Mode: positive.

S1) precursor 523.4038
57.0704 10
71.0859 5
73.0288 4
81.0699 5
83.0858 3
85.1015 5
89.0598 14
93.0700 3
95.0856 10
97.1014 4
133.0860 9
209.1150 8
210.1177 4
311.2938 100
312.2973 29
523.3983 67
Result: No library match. No formula scored well. Small ions: 95.0856 C7H11+, 89.0598 C4H9O2+, 85.1015 C6H13+, 81.0699 C6H9+, 71.0859 C5H11+, 57.0704 C4H9+. Retention time: 5.5 min.

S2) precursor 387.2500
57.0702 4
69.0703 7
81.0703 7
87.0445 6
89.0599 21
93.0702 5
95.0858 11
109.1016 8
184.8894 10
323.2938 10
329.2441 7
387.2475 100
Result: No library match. No formula scored well. Small ions: 109.1016 C8H13+, 95.0858 C7H11+, 93.0702 C7H9+, 89.0599 C4H9O2+, 87.0445 C4H7O2+, 81.0703 C6H9+, 69.0703 C5H9+, 57.0702 C4H9+. Often a marker: 89.0599 (polyethylene glycol unit); isomers are possible. Retention time: 5.5 min.

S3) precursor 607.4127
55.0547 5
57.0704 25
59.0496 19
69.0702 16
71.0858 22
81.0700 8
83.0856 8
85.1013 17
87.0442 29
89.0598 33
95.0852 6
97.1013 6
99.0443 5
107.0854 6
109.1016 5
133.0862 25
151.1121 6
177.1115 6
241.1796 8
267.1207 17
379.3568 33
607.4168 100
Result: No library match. No formula scored well. Small ions: 151.1121 C10H15O+, 133.0862 C6H13O3+, 109.1016 C8H13+, 107.0854 C8H11+, 99.0443 C5H7O2+, 97.1013 C7H13+, 95.0852 C7H11+, 89.0598 C4H9O2+, 87.0442 C4H7O2+, 85.1013 C6H13+, 83.0856 C6H11+, 81.0700 C6H9+, 71.0858 C5H11+, 69.0702 C5H9+, 59.0496 C3H7O+, 57.0704 C4H9+, 55.0547 C4H7+. Often a marker: 133.0862 (polyethylene glycol unit), 89.0598 (polyethylene glycol unit); isomers are possible. Retention time: 5.5 min.

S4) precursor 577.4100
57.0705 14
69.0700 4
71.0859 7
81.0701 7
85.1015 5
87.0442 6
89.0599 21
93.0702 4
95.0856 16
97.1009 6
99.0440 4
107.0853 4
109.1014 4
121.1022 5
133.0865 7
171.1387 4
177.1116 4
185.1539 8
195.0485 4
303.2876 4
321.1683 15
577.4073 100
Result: Best ion formula, uncertain: C32H58NaO7+. Retention time: 5.5 min.
Peaks: 57.0705 C4H9+; 69.0700 C5H9+; 71.0859 C5H11+; 81.0701 C6H9+; 85.1015 C6H13+; 87.0442 C4H7O2+; 93.0702 C7H9+; 95.0856 C7H11+; 97.1009 C7H13+; 99.0440 C5H7O2+; 107.0853 C8H11+; 109.1014 C8H13+; 171.1387 C10H19O2+; 185.1539 C11H21O2+; 321.1683 C16H26NaO5+; 577.4073 precursor

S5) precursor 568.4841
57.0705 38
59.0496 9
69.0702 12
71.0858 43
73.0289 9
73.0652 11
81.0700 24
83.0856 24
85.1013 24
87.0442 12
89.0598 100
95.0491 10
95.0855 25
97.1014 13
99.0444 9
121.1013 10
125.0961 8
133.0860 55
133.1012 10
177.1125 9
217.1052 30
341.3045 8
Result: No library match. No formula scored well. Small ions: 133.1012 C10H13+, 99.0444 C5H7O2+, 97.1014 C7H13+, 95.0855 C7H11+, 89.0598 C4H9O2+, 87.0442 C4H7O2+, 85.1013 C6H13+, 83.0856 C6H11+, 81.0700 C6H9+, 73.0652 C4H9O+, 73.0289 C3H5O2+, 71.0858 C5H11+, 69.0702 C5H9+, 59.0496 C3H7O+, 57.0705 C4H9+. Often a marker: 89.0598 (polyethylene glycol unit); isomers are possible. Retention time: 5.4 min.

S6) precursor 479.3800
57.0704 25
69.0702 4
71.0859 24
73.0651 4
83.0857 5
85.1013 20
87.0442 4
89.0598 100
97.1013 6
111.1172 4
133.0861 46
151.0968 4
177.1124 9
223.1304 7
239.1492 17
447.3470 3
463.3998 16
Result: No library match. No formula scored well. Small ions: 97.1013 C7H13+, 89.0598 C4H9O2+, 85.1013 C6H13+, 83.0857 C6H11+, 71.0859 C5H11+, 57.0704 C4H9+. Often a marker: 89.0598 (polyethylene glycol unit); isomers are possible. Retention time: 5.4 min.

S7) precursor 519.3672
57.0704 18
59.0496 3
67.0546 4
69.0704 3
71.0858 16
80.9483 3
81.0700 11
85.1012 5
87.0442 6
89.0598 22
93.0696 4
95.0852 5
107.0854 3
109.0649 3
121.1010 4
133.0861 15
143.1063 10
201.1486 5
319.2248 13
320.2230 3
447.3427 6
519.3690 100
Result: Best ion formula, uncertain: C29H52NaO6+. Another ion of the same compound would help confirm this. Retention time: 5.4 min.
Peaks: 57.0704 C4H9+; 59.0496 C3H7O+; 67.0546 C5H7+; 69.0704 C5H9+; 71.0858 C5H11+; 81.0700 C6H9+; 85.1012 C6H13+; 87.0442 C4H7O2+; 93.0696 C7H9+; 95.0852 C7H11+; 107.0854 C8H11+; 109.0649 C7H9O+; 143.1063 C8H15O2+; 201.1486 C11H21O3+; 319.2248 C18H32NaO3+; 447.3427 C26H48NaO4+; 519.3690 precursor

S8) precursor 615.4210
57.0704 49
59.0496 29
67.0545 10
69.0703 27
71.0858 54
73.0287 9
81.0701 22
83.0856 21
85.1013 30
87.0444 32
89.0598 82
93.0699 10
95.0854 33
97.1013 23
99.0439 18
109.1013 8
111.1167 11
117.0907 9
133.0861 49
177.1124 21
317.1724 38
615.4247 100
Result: Ion C35H60NaO7+, likely [M+Na]+ of C35H60O7; structure open. A better scan would help confirm this. Retention time: 5.4 min.
Peaks: 57.0704 C4H9+; 59.0496 C3H7O+; 67.0545 C5H7+; 69.0703 C5H9+; 71.0858 C5H11+; 73.0287 C3H5O2+; 81.0701 C6H9+; 83.0856 C6H11+; 85.1013 C6H13+; 87.0444 C4H7O2+; 93.0699 C7H9+; 95.0854 C7H11+; 97.1013 C7H13+; 99.0439 C5H7O2+; 109.1013 C8H13+; 111.1167 C8H15+; 117.0907 C6H13O2+; 317.1724 C17H26NaO4+; 615.4247 precursor

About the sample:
Organism or sample type: Homo sapiens
Mass spectrometer: Q Exactive
This injection: time: day 2; method: C18 reverse phase, positive ESI, Q Exactive; extract: ethanol-water (9:1); material: oral cavity swab
